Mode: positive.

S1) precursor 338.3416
(57.071, 0.123)[C4H9+] (69.071, 0.122)[C5H9+] (71.086, 0.093)[C5H11+] (81.071, 0.108)[C6H9+] (83.086, 0.213)[C6H11+]
(95.086, 0.146)[C7H11+] (97.102, 0.238)[C7H13+] (100.076, 0.085)[C5H10NO+] (109.102, 0.107)[C8H13+] (111.117, 0.140)[C8H15+]
(114.092, 0.094)[C6H12NO+] (121.101, 0.137)[C9H13+] (135.117, 0.118)[C10H15+] (149.133, 0.093)[C11H17+] (175.112, 0.089)
(283.169, 1.000) (303.305, 0.068)[C22H39+ (H2O + NH3 lost)] (338.342, 0.070)[C22H44NO+ precursor]
Interpretation: Composition C22H44NO+; not identified further. Likely class: Fatty Acyls. Confidence 0.99. It comes off at 173 s.

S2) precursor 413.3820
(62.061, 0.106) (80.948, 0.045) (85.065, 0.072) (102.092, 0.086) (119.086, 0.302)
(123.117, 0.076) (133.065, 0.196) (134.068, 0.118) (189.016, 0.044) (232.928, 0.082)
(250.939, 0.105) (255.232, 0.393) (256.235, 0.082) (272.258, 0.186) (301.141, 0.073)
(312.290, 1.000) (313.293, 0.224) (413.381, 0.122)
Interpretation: By mass alone: 119.086 C9H11+, 102.092 C5H12NO+, 85.065 C5H9O+, 62.061 C2H8NO+. No confident formula. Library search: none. It comes off at 182 s.

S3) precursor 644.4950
(57.071, 0.164)[C4H9+] (71.086, 0.207)[C5H11+] (73.066, 0.062)[C4H9O+] (80.949, 0.091) (82.946, 0.047)
(85.102, 0.186)[C6H13+] (87.045, 0.105)[C4H7O2+] (89.060, 1.000)[C4H9O2+] (90.977, 0.071) (105.070, 0.049)[C8H9+]
(107.071, 0.061)[C4H11O3+] (117.092, 0.047)[C6H13O2+] (130.087, 0.049) (133.086, 0.495)[C6H13O3+] (177.113, 0.087)[C8H17O4+]
Interpretation: [M+NH4]+ of C32H66O11; a weak lead is CCCCCCCCCCCCOCCOCCOCCOCCOCCOCCOCCOCCOCCOCCO or something close to it. Likely class: Organooxygen compounds. Confidence 0.52. It comes off at 183 s.
Ranked candidates for C32H66O11 [M+NH4]+: CCCCCCCCCCCCOCCOCCOCCOCCOCCOCCOCCOCCOCCOCCO 0.52; not listed 0.48

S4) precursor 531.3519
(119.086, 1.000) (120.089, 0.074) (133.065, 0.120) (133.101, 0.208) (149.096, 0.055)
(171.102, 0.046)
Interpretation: Ranked ion formulas (unconfirmed): C28H51O9+, score 0.75. Top candidate: [M+H]+ of C28H50O9. If C28H51O9+: fragments: 171.102 C9H15O3+, 149.096 C10H13O+, 133.101 C10H13+, 133.065 C9H9O+, 119.086 C9H11+. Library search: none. It comes off at 188 s.

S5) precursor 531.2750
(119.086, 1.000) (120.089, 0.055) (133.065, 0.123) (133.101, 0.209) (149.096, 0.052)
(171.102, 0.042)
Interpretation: By mass alone: 133.101 C10H13+, 119.086 C9H11+. Ranked ion formulas (unconfirmed): C21H43N2O13+, score 0.12. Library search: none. It comes off at 191 s.

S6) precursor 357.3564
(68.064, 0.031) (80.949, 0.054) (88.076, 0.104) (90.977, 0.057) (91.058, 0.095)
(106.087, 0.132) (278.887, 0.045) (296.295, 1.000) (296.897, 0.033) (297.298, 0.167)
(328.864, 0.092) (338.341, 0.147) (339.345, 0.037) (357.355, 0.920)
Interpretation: By mass alone: 106.087 C4H12NO2+, 88.076 C4H10NO+. No confident formula. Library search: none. It comes off at 194 s.

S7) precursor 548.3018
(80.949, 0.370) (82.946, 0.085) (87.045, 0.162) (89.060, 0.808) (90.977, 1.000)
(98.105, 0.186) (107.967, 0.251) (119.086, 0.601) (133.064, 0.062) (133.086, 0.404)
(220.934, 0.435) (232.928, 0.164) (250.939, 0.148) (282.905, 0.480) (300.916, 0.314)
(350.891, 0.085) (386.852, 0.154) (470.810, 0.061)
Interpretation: By mass alone: 133.086 C6H13O3+, 119.086 C9H11+, 89.060 C4H9O2+, 87.045 C4H7O2+. No confident formula. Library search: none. It comes off at 194 s.

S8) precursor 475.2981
(57.071, 0.063)[C4H9+] (80.948, 0.091) (87.045, 0.045) (89.060, 0.340) (90.977, 0.046)
(133.086, 0.197) (232.928, 0.241) (236.149, 0.091) (250.939, 0.266) (251.047, 0.393)[C12H12O4P+]
(252.051, 0.034) (307.109, 1.000)[C16H20O4P+] (308.113, 0.131) (363.172, 0.763)[C20H28O4P+] (364.175, 0.132)
Interpretation: C28H44O4P+; most likely C28H43O4P as [M+H]+. No structure assigned. Confidence 0.85. It comes off at 194 s.
Ranked candidates for C28H43O4P [M+H]+: bis(2,4-ditert-butylphenyl) hydrogen phosphate, CC(C)(C)c1ccc(OP(=O)(O)Oc2ccc(C(C)(C)C)cc2C(C)(C)C)c(C(C)(C)C)c1 0.30; bis(2,6-ditert-butylphenyl) hydrogen phosphate, CC(C)(C)c1cccc(C(C)(C)C)c1OP(=O)(O)Oc1c(C(C)(C)C)cccc1C(C)(C)C 0.07; CC(C)(C)CC(C)(C)c1ccc(OP(=O)(O)Oc2ccc(C(C)(C)CC(C)(C)C)cc2)cc1 0.04; bis(3,5-ditert-butylphenyl) hydrogen phosphate, CC(C)(C)c1cc(OP(=O)(O)Oc2cc(C(C)(C)C)cc(C(C)(C)C)c2)cc(C(C)(C)C)c1 0.03; not listed 0.56

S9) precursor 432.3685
(57.071, 0.017)[C4H9+] (58.066, 0.026)[C3H8N+] (60.082, 0.018)[C3H10N+] (71.086, 0.016)[C5H11+] (75.045, 0.019)[C3H7O2+]
(80.949, 0.026) (87.045, 0.020)[C4H7O2+] (89.060, 0.185) (90.977, 0.020) (91.058, 0.016)
(119.086, 0.018)[C9H11+] (133.086, 0.115) (144.102, 0.018)[C7H14NO2+] (176.128, 0.026)[C8H18NO3+] (177.113, 0.017)
(232.929, 0.015) (283.263, 0.016) (432.369, 1.000)[C24H50NO5+ precursor]
Interpretation: Ion formula probably C24H50NO5+. Confidence 0.50. It comes off at 201 s.

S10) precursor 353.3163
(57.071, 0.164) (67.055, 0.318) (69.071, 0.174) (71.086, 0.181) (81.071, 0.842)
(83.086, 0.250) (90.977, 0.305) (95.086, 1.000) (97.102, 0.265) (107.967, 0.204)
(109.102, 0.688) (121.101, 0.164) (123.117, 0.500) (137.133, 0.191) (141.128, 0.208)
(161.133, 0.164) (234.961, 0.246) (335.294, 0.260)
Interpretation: Ranked ion formulas (unconfirmed): C21H41N2O2+, score 0.53. If C21H41N2O2+: peaks explained: 161.133 C12H17+, 141.128 C9H17O+, 137.133 C10H17+, 121.101 C9H13+, 109.102 C8H13+, 97.102 C7H13+, 95.086 C7H11+, 83.086 C6H11+, 81.071 C6H9+, 71.086 C5H11+, 69.071 C5H9+, 67.055 C5H7+, 57.071 C4H9+. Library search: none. It comes off at 202 s.

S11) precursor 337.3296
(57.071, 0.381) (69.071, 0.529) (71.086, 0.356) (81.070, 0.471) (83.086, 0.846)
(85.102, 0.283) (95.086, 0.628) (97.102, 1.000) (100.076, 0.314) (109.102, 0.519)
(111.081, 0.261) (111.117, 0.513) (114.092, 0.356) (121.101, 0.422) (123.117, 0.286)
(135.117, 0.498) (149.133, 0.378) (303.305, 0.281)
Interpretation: By mass alone: 135.117 C10H15+, 121.101 C9H13+, 114.092 C6H12NO+, 111.117 C8H15+, 111.081 C7H11O+, 109.102 C8H13+, 100.076 C5H10NO+, 97.102 C7H13+, 95.086 C7H11+, 85.102 C6H13+, 83.086 C6H11+, 81.070 C6H9+, 71.086 C5H11+, 69.071 C5H9+, 57.071 C4H9+. No confident formula. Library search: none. It comes off at 202 s.

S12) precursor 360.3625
(58.066, 0.074)[C3H8N+] (80.949, 0.023) (82.945, 0.020) (90.977, 0.045) (91.055, 0.332)[C7H7+]
(92.058, 0.015) (98.109, 0.012) (224.939, 0.016) (232.928, 0.047) (250.938, 0.061)
(268.300, 0.333)[C18H38N+ (C7H8 lost)] (269.304, 0.052) (360.362, 1.000)[C25H46N+ precursor]
Interpretation: Composition C25H46N+; not identified further. This scan alone may not settle the call. Confidence 0.98. It comes off at 203 s.

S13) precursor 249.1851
(133.101, 0.038) (150.068, 0.321)[C9H10O2+•] (160.125, 0.096) (161.096, 1.000)[C11H13O+ (C5H12O lost)] (162.100, 0.101)
(176.120, 0.070)
Interpretation: C16H25O2+; most likely C16H24O2 as [M+H]+. No structure assigned. Confidence 0.86. It comes off at 204 s.

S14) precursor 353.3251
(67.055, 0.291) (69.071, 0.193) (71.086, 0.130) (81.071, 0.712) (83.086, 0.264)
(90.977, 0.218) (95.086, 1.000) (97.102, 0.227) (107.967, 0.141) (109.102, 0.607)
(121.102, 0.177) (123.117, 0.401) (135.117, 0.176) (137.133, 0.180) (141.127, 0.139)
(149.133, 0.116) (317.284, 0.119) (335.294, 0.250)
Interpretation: Tentatively the lipid FA 22:3 (C22H38O2, [M+NH4]+). The selected precursor is its M+1 isotope peak. Confidence 0.61. It comes off at 207 s.

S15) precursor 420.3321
(57.071, 0.084)[C4H9+] (89.060, 0.050) (90.977, 0.263) (95.016, 0.034) (107.967, 0.034)
(133.065, 0.086)[C9H9O+] (171.138, 1.000)[C10H19O2+] (172.141, 0.086) (220.935, 0.079) (232.928, 0.040)
(250.939, 0.053) (300.915, 0.032)
Interpretation: Likely Triethylene glycol bis(2-ethylhexanoate), CCCCC(CC)C(=O)OCCOCCOCCOC(=O)C(CC)CCCC or a close isomer (C22H42O6, [M+NH4]+). Confidence 0.71. It comes off at 218 s.
Ranked candidates for C22H42O6 [M+NH4]+: Triethylene glycol bis(2-ethylhexanoate), CCCCC(CC)C(=O)OCCOCCOCCOC(=O)C(CC)CCCC 0.47; CCCC(CCC)C(=O)OCCOCCOCCOC(=O)C(CCC)CCC (in silico) 0.03; not listed 0.50

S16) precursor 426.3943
(62.061, 0.090)[C2H8NO+] (80.949, 0.216) (81.071, 0.047)[C6H9+] (82.946, 0.055) (89.060, 0.062)
(90.977, 0.221) (102.092, 0.093)[C5H12NO+] (105.070, 0.065)[C8H9+] (107.967, 0.092) (123.117, 0.085)
(234.961, 0.052) (250.939, 0.057) (269.248, 0.373)[C17H33O2+] (270.251, 0.055) (286.275, 0.180)[C17H36NO2+]
(326.305, 1.000)[C20H40NO2+] (327.309, 0.160) (426.394, 0.431)[C26H52NO3+ precursor]
Interpretation: Ion formula probably C26H52NO3+. Confidence 0.77. It comes off at 219 s.

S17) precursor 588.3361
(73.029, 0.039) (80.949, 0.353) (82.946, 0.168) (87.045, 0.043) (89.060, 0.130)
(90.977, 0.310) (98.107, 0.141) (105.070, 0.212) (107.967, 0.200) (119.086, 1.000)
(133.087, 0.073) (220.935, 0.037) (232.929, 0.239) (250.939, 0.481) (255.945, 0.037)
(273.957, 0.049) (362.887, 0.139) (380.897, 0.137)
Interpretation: By mass alone: 133.087 C6H13O3+, 119.086 C9H11+, 105.070 C8H9+, 89.060 C4H9O2+. No confident formula. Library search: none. It comes off at 224 s.

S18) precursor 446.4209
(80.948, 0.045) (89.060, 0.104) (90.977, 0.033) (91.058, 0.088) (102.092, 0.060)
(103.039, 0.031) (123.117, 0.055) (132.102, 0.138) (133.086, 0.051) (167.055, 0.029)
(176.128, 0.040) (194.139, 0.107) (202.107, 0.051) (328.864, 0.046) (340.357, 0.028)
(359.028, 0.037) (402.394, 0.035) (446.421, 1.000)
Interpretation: By mass alone: 103.039 C4H7O3+, 102.092 C5H12NO+, 89.060 C4H9O2+. No confident formula. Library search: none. It comes off at 229 s.

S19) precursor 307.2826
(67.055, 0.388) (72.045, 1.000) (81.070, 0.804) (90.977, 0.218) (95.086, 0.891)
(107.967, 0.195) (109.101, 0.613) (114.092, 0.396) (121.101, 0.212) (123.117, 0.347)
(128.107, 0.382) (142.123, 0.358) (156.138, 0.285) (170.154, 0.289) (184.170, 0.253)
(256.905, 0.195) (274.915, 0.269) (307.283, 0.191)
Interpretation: Tentatively the lipid FA 18:3 amide of dimethylamine (C20H35NO, [M+H]+). The selected precursor is its M+1 isotope peak. Confidence 0.66. It comes off at 235 s.

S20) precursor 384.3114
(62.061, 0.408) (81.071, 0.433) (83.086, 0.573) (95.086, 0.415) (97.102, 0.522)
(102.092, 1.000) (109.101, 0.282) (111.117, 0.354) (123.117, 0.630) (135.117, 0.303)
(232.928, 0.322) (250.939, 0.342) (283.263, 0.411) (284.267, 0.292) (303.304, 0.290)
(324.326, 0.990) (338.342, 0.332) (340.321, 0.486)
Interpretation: Ranked ion formulas (unconfirmed): C22H42NO4+, score 0.81. Top candidate: [M+H]+ of C22H41NO4. If C22H42NO4+: main product ions: 340.321 C21H42NO2+, 283.263 C18H35O2+, 135.117 C10H15+, 111.117 C8H15+, 109.101 C8H13+, 102.092 C5H12NO+, 97.102 C7H13+, 95.086 C7H11+, 83.086 C6H11+, 81.071 C6H9+, 62.061 C2H8NO+. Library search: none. It comes off at 241 s.

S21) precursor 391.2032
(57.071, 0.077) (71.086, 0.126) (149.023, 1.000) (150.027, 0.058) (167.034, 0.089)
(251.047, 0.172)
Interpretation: Ion formula probably C22H32O4P+. The call may need more than this one scan. It comes off at 249 s.

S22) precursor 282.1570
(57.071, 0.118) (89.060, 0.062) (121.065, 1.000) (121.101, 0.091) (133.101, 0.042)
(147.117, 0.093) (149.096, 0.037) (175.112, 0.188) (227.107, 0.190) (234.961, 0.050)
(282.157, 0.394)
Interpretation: By mass alone: 147.117 C11H15+, 121.101 C9H13+, 121.065 C8H9O+, 89.060 C4H9O2+, 57.071 C4H9+. No confident formula. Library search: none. It comes off at 252 s.

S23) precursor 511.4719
(57.071, 0.688)[C4H9+] (71.086, 1.000)[C5H11+] (80.949, 0.106) (85.102, 0.757)[C6H13+] (89.060, 0.135)
(90.977, 0.098) (99.117, 0.110)[C7H15+] (101.060, 0.483)[C5H9O2+] (104.107, 0.112) (107.967, 0.057)
(111.044, 0.292)[C6H7O2+] (113.133, 0.061)[C8H17+] (127.148, 0.045)[C9H19+] (129.055, 0.706)[C6H9O3+] (133.086, 0.090)
(147.065, 0.622)[C6H11O4+] (184.074, 0.139) (250.938, 0.043)
Interpretation: Composition C32H63O4+; not identified further. This scan alone may not settle the call. Confidence 0.94. It comes off at 265 s.

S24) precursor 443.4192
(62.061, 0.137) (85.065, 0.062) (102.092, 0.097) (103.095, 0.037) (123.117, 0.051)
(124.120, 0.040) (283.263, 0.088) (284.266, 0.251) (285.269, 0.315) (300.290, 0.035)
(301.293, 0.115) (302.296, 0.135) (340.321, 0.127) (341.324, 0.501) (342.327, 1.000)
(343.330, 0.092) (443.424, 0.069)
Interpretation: By mass alone: 102.092 C5H12NO+, 85.065 C5H9O+, 62.061 C2H8NO+. No confident formula. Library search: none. It comes off at 266 s.

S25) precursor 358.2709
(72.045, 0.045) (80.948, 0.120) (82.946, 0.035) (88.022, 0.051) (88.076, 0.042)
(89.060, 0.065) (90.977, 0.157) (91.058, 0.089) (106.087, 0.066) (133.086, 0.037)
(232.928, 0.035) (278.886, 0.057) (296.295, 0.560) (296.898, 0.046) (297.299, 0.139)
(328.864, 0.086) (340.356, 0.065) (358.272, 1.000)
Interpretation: Ion formula probably C21H37NNaO2+. This ion alone may not settle the call. It comes off at 268 s.

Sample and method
Species: Mus musculus
MS platform: Q Exactive Plus
Run details: material: cells; strain: Neuro-2a; treatment: imidacloprid
Study: Integrated non-targeted lipidomics and metabolomics analyses for fluctuations of neonicotinoids imidacloprid and acetamiprid on Neuro-2a cells
Keywords: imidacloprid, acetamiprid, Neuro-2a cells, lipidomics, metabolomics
